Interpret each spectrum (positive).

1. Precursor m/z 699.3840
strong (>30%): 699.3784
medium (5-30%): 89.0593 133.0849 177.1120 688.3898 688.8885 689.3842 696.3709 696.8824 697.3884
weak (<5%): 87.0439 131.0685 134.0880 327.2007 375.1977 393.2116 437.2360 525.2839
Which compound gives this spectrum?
Fragments with one fitting formula: 89.0593 C4H9O2+, 87.0439 C4H7O2+. Often a marker: 89.0593 (polyethylene glycol unit); isomers are possible. No formula scored well. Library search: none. Observed at 200 s.

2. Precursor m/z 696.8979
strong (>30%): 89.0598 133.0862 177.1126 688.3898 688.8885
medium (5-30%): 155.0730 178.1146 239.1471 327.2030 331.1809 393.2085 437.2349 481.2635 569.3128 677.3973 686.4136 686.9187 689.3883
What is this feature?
Fragments with one fitting formula: 133.0862 C6H13O3+, 89.0598 C4H9O2+. Often a marker: 133.0862 (polyethylene glycol unit), 89.0598 (polyethylene glycol unit); isomers are possible. No formula scored well. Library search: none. Observed at 200 s.

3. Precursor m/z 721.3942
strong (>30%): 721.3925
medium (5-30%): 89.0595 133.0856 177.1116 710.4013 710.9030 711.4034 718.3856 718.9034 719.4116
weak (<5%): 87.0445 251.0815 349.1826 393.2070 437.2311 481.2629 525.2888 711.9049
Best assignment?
Fragments with one fitting formula: 89.0595 C4H9O2+, 87.0445 C4H7O2+. Often a marker: 89.0595 (polyethylene glycol unit); isomers are possible. No formula scored well. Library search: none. Observed at 201 s.

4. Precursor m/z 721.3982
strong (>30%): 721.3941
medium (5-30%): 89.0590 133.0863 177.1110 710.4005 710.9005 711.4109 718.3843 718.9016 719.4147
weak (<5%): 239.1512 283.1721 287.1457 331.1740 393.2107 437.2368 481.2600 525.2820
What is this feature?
Fragments with one fitting formula: 133.0863 C6H13O3+, 89.0590 C4H9O2+. Often a marker: 133.0863 (polyethylene glycol unit), 89.0590 (polyethylene glycol unit); isomers are possible. No formula scored well. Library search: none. Observed at 202 s.

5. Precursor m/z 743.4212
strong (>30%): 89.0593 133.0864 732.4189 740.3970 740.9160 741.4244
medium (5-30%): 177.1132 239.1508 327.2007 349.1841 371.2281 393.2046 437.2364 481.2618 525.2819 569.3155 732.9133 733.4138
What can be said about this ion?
Fragments with one fitting formula: 133.0864 C6H13O3+, 89.0593 C4H9O2+. Often a marker: 133.0864 (polyethylene glycol unit), 89.0593 (polyethylene glycol unit); isomers are possible. No formula scored well. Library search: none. Observed at 202 s.

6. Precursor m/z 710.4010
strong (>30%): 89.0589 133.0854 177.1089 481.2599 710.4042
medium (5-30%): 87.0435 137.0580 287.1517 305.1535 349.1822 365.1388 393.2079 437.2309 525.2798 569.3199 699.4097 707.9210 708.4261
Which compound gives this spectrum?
Fragments with one fitting formula: 89.0589 C4H9O2+, 87.0435 C4H7O2+. Often a marker: 89.0589 (polyethylene glycol unit); isomers are possible. No formula scored well. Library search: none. Observed at 202 s.

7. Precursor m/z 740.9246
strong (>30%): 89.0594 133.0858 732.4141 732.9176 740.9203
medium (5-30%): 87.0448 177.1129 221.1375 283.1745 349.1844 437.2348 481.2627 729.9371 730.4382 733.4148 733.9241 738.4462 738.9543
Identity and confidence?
Fragments with one fitting formula: 89.0594 C4H9O2+, 87.0448 C4H7O2+. Often a marker: 89.0594 (polyethylene glycol unit); isomers are possible. No formula scored well. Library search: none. Observed at 203 s.

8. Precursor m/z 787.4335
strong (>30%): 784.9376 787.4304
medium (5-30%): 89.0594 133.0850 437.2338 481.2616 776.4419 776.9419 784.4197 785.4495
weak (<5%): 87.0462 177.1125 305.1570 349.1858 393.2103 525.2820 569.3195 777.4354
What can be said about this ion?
Fragments with one fitting formula: 89.0594 C4H9O2+. Often a marker: 89.0594 (polyethylene glycol unit); isomers are possible. No formula scored well. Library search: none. Observed at 204 s.

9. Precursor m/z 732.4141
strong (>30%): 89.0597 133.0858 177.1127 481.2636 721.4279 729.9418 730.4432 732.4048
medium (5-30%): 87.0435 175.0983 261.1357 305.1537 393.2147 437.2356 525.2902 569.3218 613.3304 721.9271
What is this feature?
Fragments with one fitting formula: 89.0597 C4H9O2+, 87.0435 C4H7O2+. Often a marker: 89.0597 (polyethylene glycol unit); isomers are possible. No formula scored well. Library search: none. Observed at 204 s.

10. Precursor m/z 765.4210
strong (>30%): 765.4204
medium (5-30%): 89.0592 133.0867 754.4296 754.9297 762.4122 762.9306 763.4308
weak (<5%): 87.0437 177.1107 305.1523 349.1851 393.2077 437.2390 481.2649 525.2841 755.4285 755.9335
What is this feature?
Fragments with one fitting formula: 133.0867 C6H13O3+, 89.0592 C4H9O2+, 87.0437 C4H7O2+. Often a marker: 133.0867 (polyethylene glycol unit), 89.0592 (polyethylene glycol unit); isomers are possible. No formula scored well. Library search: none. Observed at 204 s.

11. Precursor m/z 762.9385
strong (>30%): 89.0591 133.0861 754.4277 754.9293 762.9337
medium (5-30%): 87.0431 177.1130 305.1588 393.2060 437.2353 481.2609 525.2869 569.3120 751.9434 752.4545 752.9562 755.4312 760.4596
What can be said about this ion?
Fragments with one fitting formula: 133.0861 C6H13O3+, 89.0591 C4H9O2+, 87.0431 C4H7O2+. Often a marker: 133.0861 (polyethylene glycol unit), 89.0591 (polyethylene glycol unit); isomers are possible. No formula scored well. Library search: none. Observed at 204 s.

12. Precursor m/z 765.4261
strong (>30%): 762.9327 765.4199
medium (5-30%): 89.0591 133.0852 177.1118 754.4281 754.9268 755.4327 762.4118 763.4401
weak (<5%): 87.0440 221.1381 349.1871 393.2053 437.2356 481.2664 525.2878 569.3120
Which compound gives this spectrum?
Fragments with one fitting formula: 89.0591 C4H9O2+, 87.0440 C4H7O2+. Often a marker: 89.0591 (polyethylene glycol unit); isomers are possible. No formula scored well. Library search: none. Observed at 205 s.

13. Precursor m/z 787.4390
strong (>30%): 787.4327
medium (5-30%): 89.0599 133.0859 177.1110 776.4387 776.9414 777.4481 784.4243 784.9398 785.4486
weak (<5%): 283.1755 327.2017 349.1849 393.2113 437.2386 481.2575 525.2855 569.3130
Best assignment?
Fragments with one fitting formula: 133.0859 C6H13O3+, 89.0599 C4H9O2+. Often a marker: 133.0859 (polyethylene glycol unit), 89.0599 (polyethylene glycol unit); isomers are possible. No formula scored well. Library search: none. Observed at 205 s.

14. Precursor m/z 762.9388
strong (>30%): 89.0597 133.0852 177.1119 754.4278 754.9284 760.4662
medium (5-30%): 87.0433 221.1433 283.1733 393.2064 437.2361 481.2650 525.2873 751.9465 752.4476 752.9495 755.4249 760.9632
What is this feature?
Fragments with one fitting formula: 89.0597 C4H9O2+, 87.0433 C4H7O2+. Often a marker: 89.0597 (polyethylene glycol unit); isomers are possible. No formula scored well. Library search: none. Observed at 205 s.

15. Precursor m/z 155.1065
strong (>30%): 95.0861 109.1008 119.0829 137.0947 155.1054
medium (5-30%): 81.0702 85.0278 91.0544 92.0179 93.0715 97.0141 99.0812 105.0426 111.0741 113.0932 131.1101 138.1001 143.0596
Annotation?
Likely formula C9H14O2 ([M+H]+, ion C9H15O2+). This scan alone may not settle the call. Observed at 206 s.
Fragment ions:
  81.0702 = C6H9+
  85.0278 = C4H5O2+
  91.0544 = C7H7+
  95.0861 = C7H11+
  99.0812 = C6H11O+
  109.1008 = C8H13+
  155.1054 = C9H15O2+ precursor
Structure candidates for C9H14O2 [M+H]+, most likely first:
  5-pent-1-enyloxolan-2-one, CCCC=CC1CCC(=O)O1: 0.13
  5-(3-methylbut-1-enyl)oxolan-2-one, CC(C)C=CC1CCC(=O)O1: 0.04
  something else: 0.83

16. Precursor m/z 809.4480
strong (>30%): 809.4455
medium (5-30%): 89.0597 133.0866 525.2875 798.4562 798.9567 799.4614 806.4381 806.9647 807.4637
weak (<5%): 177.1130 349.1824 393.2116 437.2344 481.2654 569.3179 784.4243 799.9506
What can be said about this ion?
Fragments with one fitting formula: 133.0866 C6H13O3+, 89.0597 C4H9O2+. Often a marker: 133.0866 (polyethylene glycol unit), 89.0597 (polyethylene glycol unit); isomers are possible. No formula scored well. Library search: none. Observed at 207 s.

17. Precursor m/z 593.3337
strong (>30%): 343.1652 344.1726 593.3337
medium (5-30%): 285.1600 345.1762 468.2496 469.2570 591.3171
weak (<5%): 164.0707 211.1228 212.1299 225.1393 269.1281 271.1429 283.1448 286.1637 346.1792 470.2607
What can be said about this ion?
Likely formula C33H44N4O6 ([M+H]+, ion C33H45N4O6+). Likely class: Tetrapyrroles and derivatives. Observed at 208 s.
Fragment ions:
  211.1228 = C14H15N2+
  225.1393 = C15H17N2+
  271.1429 = C16H19N2O2+
  285.1600 = C17H21N2O2+
  343.1652 = C19H23N2O4+
  344.1726 = C19H24N2O4+•
  469.2570 = C28H37O6+
  593.3337 = C33H45N4O6+ precursor
Structure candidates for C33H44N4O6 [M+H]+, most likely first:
  CCC1=C(C)C(Cc2[nH]c(C=C3N=C(CC4NC(=O)C(C)C4CC)C(C)=C3CCC(=O)O)c(CCC(=O)O)c2C)NC1=O (in silico): 0.16
  something else: 0.84

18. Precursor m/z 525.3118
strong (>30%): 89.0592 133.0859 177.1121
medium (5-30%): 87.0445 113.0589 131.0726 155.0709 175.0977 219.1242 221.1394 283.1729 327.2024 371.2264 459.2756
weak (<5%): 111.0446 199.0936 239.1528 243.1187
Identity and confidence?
Fragments with one fitting formula: 155.0709 C8H11O3+, 133.0859 C6H13O3+, 89.0592 C4H9O2+, 87.0445 C4H7O2+. Often a marker: 133.0859 (polyethylene glycol unit), 89.0592 (polyethylene glycol unit); isomers are possible. No formula scored well. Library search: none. Observed at 208 s.

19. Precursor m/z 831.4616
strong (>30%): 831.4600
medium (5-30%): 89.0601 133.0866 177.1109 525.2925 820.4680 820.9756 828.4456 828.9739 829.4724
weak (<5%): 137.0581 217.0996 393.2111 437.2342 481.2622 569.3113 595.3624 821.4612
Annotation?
Fragments with one fitting formula: 133.0866 C6H13O3+, 89.0601 C4H9O2+. Often a marker: 133.0866 (polyethylene glycol unit), 89.0601 (polyethylene glycol unit); isomers are possible. No formula scored well. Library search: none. Observed at 210 s.

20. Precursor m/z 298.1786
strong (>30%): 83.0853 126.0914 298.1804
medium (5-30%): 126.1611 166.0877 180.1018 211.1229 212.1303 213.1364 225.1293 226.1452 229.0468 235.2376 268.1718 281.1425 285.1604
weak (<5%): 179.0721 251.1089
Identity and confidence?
Fragments with one fitting formula: 126.0914 C7H12NO+, 83.0853 C6H11+. Formula candidates: C19H24NO2+ (score 0.19, explains 34%). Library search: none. Observed at 211 s.

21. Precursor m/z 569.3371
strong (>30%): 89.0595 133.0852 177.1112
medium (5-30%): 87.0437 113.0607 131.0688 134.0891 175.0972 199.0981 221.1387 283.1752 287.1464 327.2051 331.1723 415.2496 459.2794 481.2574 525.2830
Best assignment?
Fragments with one fitting formula: 89.0595 C4H9O2+, 87.0437 C4H7O2+. Often a marker: 89.0595 (polyethylene glycol unit); isomers are possible. No formula scored well. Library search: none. Observed at 212 s.

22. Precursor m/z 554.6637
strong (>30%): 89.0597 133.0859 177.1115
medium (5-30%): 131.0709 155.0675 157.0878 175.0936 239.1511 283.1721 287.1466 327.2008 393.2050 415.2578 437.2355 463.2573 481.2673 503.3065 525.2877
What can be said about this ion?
Fragments with one fitting formula: 133.0859 C6H13O3+, 131.0709 C6H11O3+, 89.0597 C4H9O2+. Often a marker: 133.0859 (polyethylene glycol unit), 89.0597 (polyethylene glycol unit); isomers are possible. No formula scored well. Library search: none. Observed at 212 s.

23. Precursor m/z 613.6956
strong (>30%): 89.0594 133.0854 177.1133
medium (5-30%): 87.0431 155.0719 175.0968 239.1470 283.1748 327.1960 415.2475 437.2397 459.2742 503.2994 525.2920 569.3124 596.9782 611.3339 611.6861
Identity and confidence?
Fragments with one fitting formula: 89.0594 C4H9O2+, 87.0431 C4H7O2+. Often a marker: 89.0594 (polyethylene glycol unit); isomers are possible. No formula scored well. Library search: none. Observed at 214 s.

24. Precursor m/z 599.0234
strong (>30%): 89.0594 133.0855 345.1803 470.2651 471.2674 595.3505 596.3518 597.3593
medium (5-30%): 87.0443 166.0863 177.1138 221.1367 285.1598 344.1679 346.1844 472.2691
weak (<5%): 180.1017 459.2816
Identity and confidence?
Fragments with one fitting formula: 89.0594 C4H9O2+, 87.0443 C4H7O2+. Often a marker: 89.0594 (polyethylene glycol unit); isomers are possible. No formula scored well. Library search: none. Observed at 215 s.

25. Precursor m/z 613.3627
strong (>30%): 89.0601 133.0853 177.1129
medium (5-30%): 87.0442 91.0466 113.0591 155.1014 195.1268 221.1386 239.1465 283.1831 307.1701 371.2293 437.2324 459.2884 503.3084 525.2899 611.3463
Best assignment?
Fragments with one fitting formula: 89.0601 C4H9O2+, 87.0442 C4H7O2+. Often a marker: 89.0601 (polyethylene glycol unit); isomers are possible. No formula scored well. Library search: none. Observed at 216 s.

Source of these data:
Organism or sample type: Homo sapiens
MS platform: maXis
Sample metadata: material: feces
Project: Danone fermentation study
Accession: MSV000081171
